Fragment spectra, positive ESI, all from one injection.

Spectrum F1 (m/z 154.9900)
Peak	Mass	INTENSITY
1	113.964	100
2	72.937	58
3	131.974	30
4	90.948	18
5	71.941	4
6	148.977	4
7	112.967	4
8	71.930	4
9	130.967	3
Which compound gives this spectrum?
Reads as inorganic or metal-containing ion. Retention 5.4 min.

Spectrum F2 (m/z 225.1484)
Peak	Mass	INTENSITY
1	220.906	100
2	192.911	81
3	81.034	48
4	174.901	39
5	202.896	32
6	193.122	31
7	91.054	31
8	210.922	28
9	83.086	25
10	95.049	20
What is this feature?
Composition C13H21O3+; not identified further. A better scan would help confirm this. Some main peaks are unassigned, so the spectrum may be mixed. Retention 5.4 min.

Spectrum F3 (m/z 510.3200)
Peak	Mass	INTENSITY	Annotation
1	104.107	100	C5H14NO+
2	184.073	98	C5H15NO4P+
3	86.097	18	C5H12N+
4	510.321	7	C24H49NO8P+ (precursor)
5	492.309	5	C24H47NO7P+
6	404.659	4
Best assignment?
A weak lead: LPC 16:1;O, C24H48NO8P, [M+H]+. Retention 5.4 min.

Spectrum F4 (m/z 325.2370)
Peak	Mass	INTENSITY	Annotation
1	293.211	100	C18H29O3+
2	71.086	60	C5H11+
3	109.101	51	C8H13+
4	275.200	46	C18H27O2+
5	99.080	42	C6H11O+
6	95.085	40	C7H11+
7	93.070	39	C7H9+
8	139.112	35	C9H15O+
9	67.055	35	C5H7+
10	81.070	33	C6H9+
Which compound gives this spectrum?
A weak lead: FA 18:3;O2 methyl ester, C19H32O4, [M+H]+. Retention 5.5 min.

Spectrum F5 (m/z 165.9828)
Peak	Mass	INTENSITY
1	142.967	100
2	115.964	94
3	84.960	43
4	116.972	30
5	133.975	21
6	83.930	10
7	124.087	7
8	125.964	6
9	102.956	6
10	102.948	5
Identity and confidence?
Reads as inorganic or metal-containing ion. Retention 5.5 min.

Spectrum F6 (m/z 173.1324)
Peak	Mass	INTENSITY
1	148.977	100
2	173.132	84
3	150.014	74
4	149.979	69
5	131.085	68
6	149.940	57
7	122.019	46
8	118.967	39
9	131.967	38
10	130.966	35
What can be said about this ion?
Composition C13H17+; not identified further. A better scan would help confirm this. Some main peaks are unassigned, so the spectrum may be mixed. Retention 5.5 min.

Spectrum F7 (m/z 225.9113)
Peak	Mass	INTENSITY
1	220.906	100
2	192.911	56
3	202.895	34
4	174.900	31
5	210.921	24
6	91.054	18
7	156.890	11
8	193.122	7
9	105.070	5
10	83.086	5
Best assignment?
Reads as inorganic or metal-containing ion. Retention 5.5 min.

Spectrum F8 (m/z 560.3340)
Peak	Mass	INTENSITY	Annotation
1	104.107	100	C5H14NO+
2	184.073	86	C5H15NO4P+
3	86.097	26	C5H12N+
4	501.253	9
5	125.000	5	C2H6O4P+
6	151.166	3
Best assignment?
Ion formula probably C28H51NO8P+. Another ion of the same compound would help confirm this. Retention 5.6 min.

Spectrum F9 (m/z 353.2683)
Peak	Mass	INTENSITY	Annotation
1	261.221	100	C18H29O+
2	81.070	94	C6H9+
3	95.085	82	C7H11+
4	67.055	71	C5H7+
5	71.086	64	C5H11+
6	93.070	60	C7H9+
7	107.086	59	C8H11+
8	151.112	54	C10H15O+
9	135.117	54	C10H15+
10	163.112	53	C11H15O+
What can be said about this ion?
A weak lead: MG 18:3, C21H36O4, [M+H]+. Retention 5.6 min.

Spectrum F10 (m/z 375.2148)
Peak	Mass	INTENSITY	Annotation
1	375.214	100	C20H32NaO5+ (precursor)
2	129.055	22	C6H9O3+
3	283.206	18	C20H27O+
4	81.070	14	C6H9+
5	131.086	13	C10H11+
6	67.055	11	C5H7+
7	117.070	11	C9H9+
8	145.101	10	C11H13+
9	129.070	10	C10H9+
10	119.086	10	C9H11+
What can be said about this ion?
A weak lead: FA 20:4;O3, C20H32O5, [M+Na]+. A better scan would help confirm this. Retention 5.6 min.

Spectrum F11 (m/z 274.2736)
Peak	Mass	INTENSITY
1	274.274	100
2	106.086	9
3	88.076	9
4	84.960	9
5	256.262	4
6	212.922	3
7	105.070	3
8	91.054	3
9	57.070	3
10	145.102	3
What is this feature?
[M+H]+ of C16H35NO2; a weak lead is Lauryldiethanolamine, CCCCCCCCCCCCN(CCO)CCO or something close to it. Retention 5.6 min.

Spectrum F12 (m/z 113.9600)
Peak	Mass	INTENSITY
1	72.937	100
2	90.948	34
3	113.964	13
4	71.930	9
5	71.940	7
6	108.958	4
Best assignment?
Reads as inorganic or metal-containing ion. Retention 5.6 min.

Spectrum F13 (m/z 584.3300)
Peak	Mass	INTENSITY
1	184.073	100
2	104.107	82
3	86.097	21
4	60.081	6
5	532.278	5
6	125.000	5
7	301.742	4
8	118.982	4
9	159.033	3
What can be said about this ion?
Fragments with one fitting formula: 104.107 C5H14NO+, 86.097 C5H12N+, 60.081 C3H10N+. Often a marker: 104.107 (choline); isomers are possible. No formula scored well. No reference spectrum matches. Retention 5.7 min.

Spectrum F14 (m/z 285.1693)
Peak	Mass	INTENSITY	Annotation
1	193.122	100	C12H17O2+
2	81.034	89	C5H5O+
3	211.133	69	C12H19O3+
4	83.086	51	C6H11+
5	285.166	43
6	85.029	42	C4H5O2+
7	95.049	40	C6H7O+
8	147.117	39	C11H15+
9	157.101	36	C12H13+
10	175.112	36	C12H15O+
Identity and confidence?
Ion C15H25O5+, likely [M+H]+ of C15H24O5; structure open. Likely class: Fatty Acyls. Retention 5.7 min.
Chance of each structure for C15H24O5 [M+H]+: O=C(CCCCCCCc1ccco1)OCC(O)CO (in silico) (0.11); CCC=CCC1C(=O)CCC1CC(=O)OCC(O)CO (0.10); other (0.79)

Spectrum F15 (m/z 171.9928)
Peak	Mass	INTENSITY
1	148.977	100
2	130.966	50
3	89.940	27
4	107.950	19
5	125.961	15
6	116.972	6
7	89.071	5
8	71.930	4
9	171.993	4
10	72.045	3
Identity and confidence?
Reads as inorganic or metal-containing ion. Retention 5.7 min.

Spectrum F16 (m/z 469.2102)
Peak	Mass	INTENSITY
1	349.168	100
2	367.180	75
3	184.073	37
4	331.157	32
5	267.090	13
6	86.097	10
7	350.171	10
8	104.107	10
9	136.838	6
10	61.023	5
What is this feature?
Fragments with one fitting formula: 104.107 C5H14NO+, 86.097 C5H12N+. No formula scored well. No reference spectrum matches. Retention 5.7 min.

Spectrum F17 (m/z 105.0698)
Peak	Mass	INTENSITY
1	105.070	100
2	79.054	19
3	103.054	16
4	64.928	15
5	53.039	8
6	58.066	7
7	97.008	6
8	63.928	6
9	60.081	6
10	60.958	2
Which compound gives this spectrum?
Composition C8H9+; not identified further. Retention 5.7 min.

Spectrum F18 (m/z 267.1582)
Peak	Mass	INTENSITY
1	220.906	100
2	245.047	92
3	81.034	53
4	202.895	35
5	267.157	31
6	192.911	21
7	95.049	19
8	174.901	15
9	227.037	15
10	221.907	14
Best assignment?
Composition C15H23O4+; not identified further. A better scan would help confirm this. Some main peaks are unassigned, so the spectrum may be mixed. Retention 5.7 min.

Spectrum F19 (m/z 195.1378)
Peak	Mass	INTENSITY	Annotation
1	113.964	100
2	81.070	51	C6H9+
3	93.070	39	C7H9+
4	148.977	37
5	131.974	37
6	135.117	31	C10H15+
7	195.138	29	C12H19O2+ (precursor)
8	67.055	28	C5H7+
9	130.967	27
10	95.086	26	C7H11+
Which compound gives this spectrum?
Ion C12H19O2+, likely [M+H]+ of C12H18O2; structure open. Likely class: Lactones. Retention 5.7 min.

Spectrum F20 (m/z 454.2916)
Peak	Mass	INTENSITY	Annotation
1	282.279	100	C18H36NO+
2	393.240	31	C19H38O6P+
3	155.010	25	C3H8O5P+
4	283.283	12
5	98.984	7	H4O4P+
6	95.086	5	C7H11+
7	300.289	5	C18H38NO2+
8	81.070	5	C6H9+
9	71.049	5	C4H7O+
10	184.073	4	C5H15NO4P+
Identity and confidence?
Probably LPE 16:0, C21H44NO7P, as [M+H]+. Retention 5.7 min.

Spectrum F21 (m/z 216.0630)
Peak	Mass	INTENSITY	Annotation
1	62.060	100	C2H8NO+
2	173.021	27	C3H10O6P+
3	95.085	22
4	133.930	13
5	81.070	11
6	198.052	11	C5H13NO5P+
7	98.984	10	H4O4P+
8	151.940	10
9	67.054	10	C5H7+
10	131.085	9
Annotation?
[M+H]+ of C5H14NO6P, probably glycerol-3-phosphoethanolamine, NCCOP(=O)(O)OCC(O)CO. Likely class: Glycerophospholipids. A better scan would help confirm this. Retention 5.7 min.
Chance of each structure for C5H14NO6P [M+H]+: glycerol-3-phosphoethanolamine, NCCOP(=O)(O)OCC(O)CO (0.81); other (0.19)

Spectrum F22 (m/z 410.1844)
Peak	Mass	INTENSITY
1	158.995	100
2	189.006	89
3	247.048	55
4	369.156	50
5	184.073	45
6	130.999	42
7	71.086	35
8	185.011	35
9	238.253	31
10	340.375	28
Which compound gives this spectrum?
Fragments with one fitting formula: 71.086 C5H11+. No formula scored well. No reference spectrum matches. Retention 5.7 min.

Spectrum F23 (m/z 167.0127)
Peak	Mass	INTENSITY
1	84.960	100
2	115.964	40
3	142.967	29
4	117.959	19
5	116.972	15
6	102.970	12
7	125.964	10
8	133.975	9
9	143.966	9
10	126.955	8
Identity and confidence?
Reads as inorganic or metal-containing ion. Retention 5.7 min.

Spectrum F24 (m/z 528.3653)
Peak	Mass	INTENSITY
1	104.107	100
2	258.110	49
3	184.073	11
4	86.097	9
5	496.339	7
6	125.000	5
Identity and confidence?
Fragments with one fitting formula: 104.107 C5H14NO+, 86.097 C5H12N+. Often a marker: 104.107 (choline); isomers are possible. Formula candidates: C25H55NO8P+ (score 0.39, explains 96%). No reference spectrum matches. Retention 5.8 min.

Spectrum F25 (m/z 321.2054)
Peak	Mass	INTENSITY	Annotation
1	289.180	100	C18H25O3+
2	321.205	51	C19H29O4+ (precursor)
3	121.065	30	C8H9O+
4	163.076	30	C10H11O2+
5	79.054	29	C6H7+
6	93.070	27	C7H9+
7	233.153	24	C15H21O2+
8	161.096	24	C11H13O+
9	109.065	24	C7H9O+
10	81.070	22	C6H9+
What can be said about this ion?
A weak lead: FA 18:5;O2 methyl ester, C19H28O4, [M+H]+. Retention 5.8 min.

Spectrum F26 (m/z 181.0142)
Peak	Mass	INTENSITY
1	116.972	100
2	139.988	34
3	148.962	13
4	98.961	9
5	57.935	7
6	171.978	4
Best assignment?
Reads as inorganic or metal-containing ion. Retention 5.8 min.

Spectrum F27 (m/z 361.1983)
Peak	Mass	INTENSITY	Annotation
1	361.198	100	C19H30NaO5+ (precursor)
2	237.110	14	C11H18NaO4+
3	275.161	7	C15H24NaO3+
4	299.816	2
5	131.084	2
6	219.177	2
7	71.086	2	C5H11+
What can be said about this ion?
Ion formula probably C19H30NaO5+. Retention 5.8 min.
Chance of each structure for C19H30O5 [M+Na]+: Lapiferine, CC=CC(=O)OC1CC2OC2C(O)C2(C)CCC(O)(C(C)C)C12C (0.12); 6,11-Di-O-acetylalbrassitriol, CC(=O)OCC1(O)C(C)=CC(OC(C)=O)C2C(C)(C)CCCC21C (0.03); other (0.85)

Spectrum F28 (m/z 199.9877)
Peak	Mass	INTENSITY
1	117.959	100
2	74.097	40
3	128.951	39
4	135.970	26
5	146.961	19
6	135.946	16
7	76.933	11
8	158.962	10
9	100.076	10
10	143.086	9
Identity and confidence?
Reads as inorganic or metal-containing ion. Retention 5.8 min.

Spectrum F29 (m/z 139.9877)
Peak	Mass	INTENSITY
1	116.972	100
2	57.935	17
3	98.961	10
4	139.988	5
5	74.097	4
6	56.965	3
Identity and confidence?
Reads as inorganic or metal-containing ion. A better scan would help confirm this. Retention 5.8 min.

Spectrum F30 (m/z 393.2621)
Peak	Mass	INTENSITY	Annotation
1	393.261	100	C23H37O5+ (precursor)
2	81.070	11	C6H9+
3	137.060	8	C8H9O2+
4	93.070	7	C7H9+
5	67.055	6	C5H7+
6	131.086	6	C10H11+
7	109.065	4	C7H9O+
8	71.086	3	C5H11+
9	301.215	3	C20H29O2+
10	105.070	3	C8H9+
Best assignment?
Ion formula probably C23H37O5+. A better scan would help confirm this. Retention 5.8 min.

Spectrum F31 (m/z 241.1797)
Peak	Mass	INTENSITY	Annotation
1	71.049	100	C4H7O+
2	81.070	38	C6H9+
3	159.117	26	C12H15+
4	208.884	22
5	93.070	20	C7H9+
6	135.117	19	C10H15+
7	95.085	17	C7H11+
8	67.055	17	C5H7+
9	149.133	16	C11H17+
10	177.128	15	C12H17O+
Which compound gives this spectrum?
Ion C14H25O3+, likely [M+H]+ of C14H24O3; structure open. Retention 5.8 min.
Chance of each structure for C14H24O3 [M+H]+: methyl 12-methoxydodeca-9,11-dienoate, COC=CC=CCCCCCCCC(=O)OC (0.21); other (0.79)

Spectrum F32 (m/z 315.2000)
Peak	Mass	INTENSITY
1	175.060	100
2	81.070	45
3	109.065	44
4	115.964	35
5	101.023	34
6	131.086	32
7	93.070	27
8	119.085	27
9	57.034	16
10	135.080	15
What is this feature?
Fragments with one fitting formula: 109.065 C7H9O+, 101.023 C4H5O3+, 93.070 C7H9+, 81.070 C6H9+, 57.034 C3H5O+. No formula scored well. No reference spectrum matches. Retention 5.8 min.

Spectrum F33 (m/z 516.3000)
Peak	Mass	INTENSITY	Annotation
1	104.107	100	C5H14NO+
2	457.234	37
3	86.097	21	C5H12N+
4	146.982	18
5	516.306	6
6	184.073	6
7	311.257	5	C19H35O3+
8	405.165	3
9	376.177	3
10	161.872	3
Best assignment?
Ion formula probably C26H46NO7S+. This spectrum alone may not be enough to confirm it. Retention 5.8 min.

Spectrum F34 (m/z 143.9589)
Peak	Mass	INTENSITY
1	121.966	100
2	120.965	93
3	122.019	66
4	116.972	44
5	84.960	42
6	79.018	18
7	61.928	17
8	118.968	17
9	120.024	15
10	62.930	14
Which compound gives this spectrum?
Reads as inorganic or metal-containing ion. Retention 5.8 min.

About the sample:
Organism: Mus musculus
Acquired on: Q Exactive
Preparation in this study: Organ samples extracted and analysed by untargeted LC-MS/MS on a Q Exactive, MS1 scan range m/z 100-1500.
This injection: sex: female; material: heart
Dataset: ABX 3D Mouse Plates 22-28
Accession: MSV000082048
